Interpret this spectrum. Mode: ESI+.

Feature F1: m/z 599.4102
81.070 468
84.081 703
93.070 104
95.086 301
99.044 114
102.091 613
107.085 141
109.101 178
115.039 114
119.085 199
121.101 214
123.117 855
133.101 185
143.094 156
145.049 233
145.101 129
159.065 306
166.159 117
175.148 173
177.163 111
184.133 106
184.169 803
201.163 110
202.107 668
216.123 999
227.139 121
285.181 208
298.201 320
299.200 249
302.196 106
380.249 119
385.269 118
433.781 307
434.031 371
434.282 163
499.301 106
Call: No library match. Formula: undetermined. Fragments with one fitting formula: 166.159 C11H20N+, 145.101 C11H13+, 133.101 C10H13+, 123.117 C9H15+, 121.101 C9H13+, 119.085 C9H11+, 115.039 C5H7O3+, 109.101 C8H13+, 107.085 C8H11+, 102.091 C5H12NO+, 99.044 C5H7O2+, 95.086 C7H11+, 93.070 C7H9+, 84.081 C5H10N+, 81.070 C6H9+. Commonly read as 84.081 (lysine or pipecolate immonium), though other structures fit. Observed at 0.5 min.

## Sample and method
Instrument: Thermo Fusion
Run type: standard
Material: metabolite standards
Method: positive ion mode
Data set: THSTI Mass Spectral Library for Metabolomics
